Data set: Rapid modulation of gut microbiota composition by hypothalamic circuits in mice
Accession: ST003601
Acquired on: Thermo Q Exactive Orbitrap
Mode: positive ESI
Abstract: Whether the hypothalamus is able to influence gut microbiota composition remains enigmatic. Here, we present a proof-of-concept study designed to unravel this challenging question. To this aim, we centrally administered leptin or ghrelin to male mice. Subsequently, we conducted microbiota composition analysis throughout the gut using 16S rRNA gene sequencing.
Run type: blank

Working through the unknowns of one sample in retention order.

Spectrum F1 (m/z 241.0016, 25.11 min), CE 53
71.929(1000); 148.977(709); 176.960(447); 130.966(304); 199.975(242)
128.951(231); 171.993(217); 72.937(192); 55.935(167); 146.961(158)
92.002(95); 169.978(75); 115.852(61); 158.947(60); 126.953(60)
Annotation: Likely inorganic or metal-containing ion.

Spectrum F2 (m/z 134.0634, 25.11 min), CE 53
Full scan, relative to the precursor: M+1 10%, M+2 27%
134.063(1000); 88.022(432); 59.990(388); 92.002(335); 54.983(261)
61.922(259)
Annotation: Ion formula probably C5H12NOS+.

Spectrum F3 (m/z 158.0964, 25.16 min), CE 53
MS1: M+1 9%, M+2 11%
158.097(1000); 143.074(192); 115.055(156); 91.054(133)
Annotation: Ion C11H12N+, likely [M+H]+ of C11H11N; structure open.
Peak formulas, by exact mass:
- 91.054 C7H7+ (C4H5N lost)
- 115.055 C9H7+ (C2H5N lost)
- 143.074 C10H9N+•
- 158.097 C11H12N+ (precursor)
Ranked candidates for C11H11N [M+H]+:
- 2,6-Dimethylquinoline, Cc1ccc2nc(C)ccc2c1 (11%)
- 2,4-dimethylquinoline, Cc1cc(C)c2ccccc2n1 (8%)
- 2,7-dimethylquinoline, Cc1ccc2ccc(C)nc2c1 (6%)
- 2,8-dimethylquinoline, Cc1ccc2cccc(C)c2n1 (5%)
- other (70%)

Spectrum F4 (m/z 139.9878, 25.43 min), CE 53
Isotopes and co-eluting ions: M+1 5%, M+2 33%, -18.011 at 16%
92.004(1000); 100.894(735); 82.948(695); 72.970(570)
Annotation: Likely inorganic or metal-containing ion.

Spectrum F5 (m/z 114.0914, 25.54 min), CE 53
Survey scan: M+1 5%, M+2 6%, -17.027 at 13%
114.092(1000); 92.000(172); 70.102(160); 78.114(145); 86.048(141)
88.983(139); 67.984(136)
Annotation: Ion formula probably C6H12NO+.

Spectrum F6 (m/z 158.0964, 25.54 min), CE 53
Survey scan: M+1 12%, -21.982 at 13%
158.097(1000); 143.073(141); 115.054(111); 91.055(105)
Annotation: Ion C11H12N+, likely [M+H]+ of C11H11N; structure open.
Peak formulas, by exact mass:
- 91.055 C7H7+ (C4H5N lost)
- 115.054 C9H7+ (C2H5N lost)
- 143.073 C10H9N+•
- 158.097 C11H12N+ (precursor)
Ranked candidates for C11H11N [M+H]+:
- 2,6-Dimethylquinoline, Cc1ccc2nc(C)ccc2c1 (11%)
- 2,4-dimethylquinoline, Cc1cc(C)c2ccccc2n1 (8%)
- 2,7-dimethylquinoline, Cc1ccc2ccc(C)nc2c1 (6%)
- 2,8-dimethylquinoline, Cc1ccc2cccc(C)c2n1 (5%)
- other (70%)

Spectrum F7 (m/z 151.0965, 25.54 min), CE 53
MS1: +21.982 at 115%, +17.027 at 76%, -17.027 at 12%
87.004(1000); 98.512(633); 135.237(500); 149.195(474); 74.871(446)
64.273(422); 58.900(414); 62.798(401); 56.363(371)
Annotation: Ion formula probably C6H15O4+. Much of the strong signal is not assigned to this ion.

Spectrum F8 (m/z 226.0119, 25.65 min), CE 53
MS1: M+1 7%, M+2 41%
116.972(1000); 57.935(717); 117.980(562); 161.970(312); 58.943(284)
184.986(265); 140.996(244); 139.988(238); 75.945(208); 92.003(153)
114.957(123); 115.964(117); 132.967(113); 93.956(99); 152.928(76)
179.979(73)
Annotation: Likely inorganic or metal-containing ion.

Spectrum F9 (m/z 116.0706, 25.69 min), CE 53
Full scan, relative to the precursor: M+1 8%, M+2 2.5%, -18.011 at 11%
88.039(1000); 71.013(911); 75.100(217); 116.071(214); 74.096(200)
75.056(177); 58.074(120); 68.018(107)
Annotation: Ion C5H10NO2+, likely [M+H]+ of C5H9NO2; structure open. A better scan would help confirm this.
Peak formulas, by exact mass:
- 71.013 C3H3O2+ (C2H7N lost)
- 88.039 C3H6NO2+ (C2H4 lost)
- 116.071 C5H10NO2+ (precursor)

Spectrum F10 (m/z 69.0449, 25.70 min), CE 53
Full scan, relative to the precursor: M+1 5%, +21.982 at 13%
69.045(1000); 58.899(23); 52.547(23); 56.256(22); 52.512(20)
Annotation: Ion formula probably C3H5N2+. May be an in-source fragment.

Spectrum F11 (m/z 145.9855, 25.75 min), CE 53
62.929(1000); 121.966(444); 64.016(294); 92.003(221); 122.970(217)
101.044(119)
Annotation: Likely inorganic or metal-containing ion.

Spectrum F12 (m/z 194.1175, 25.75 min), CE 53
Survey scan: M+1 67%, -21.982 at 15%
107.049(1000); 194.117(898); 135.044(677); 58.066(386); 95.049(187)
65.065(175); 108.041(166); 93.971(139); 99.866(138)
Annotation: Losses from the precursor: C3H9N to 135.044.

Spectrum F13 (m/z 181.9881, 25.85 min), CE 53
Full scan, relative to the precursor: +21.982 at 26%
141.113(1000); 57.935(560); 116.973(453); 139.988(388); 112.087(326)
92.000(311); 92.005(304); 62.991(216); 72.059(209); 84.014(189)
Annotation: Not annotated.

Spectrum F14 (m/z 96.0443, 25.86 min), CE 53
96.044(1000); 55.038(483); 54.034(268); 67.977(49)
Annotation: Ion formula C5H6NO+; adduct and structure open. The spectrum may be mixed.

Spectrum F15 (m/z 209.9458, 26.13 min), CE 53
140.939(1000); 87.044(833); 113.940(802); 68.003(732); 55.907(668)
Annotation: Likely inorganic or metal-containing ion.

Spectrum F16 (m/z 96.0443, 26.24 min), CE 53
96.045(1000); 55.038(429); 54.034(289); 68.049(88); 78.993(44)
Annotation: Ion formula C5H6NO+; adduct and structure open. The spectrum may be mixed.
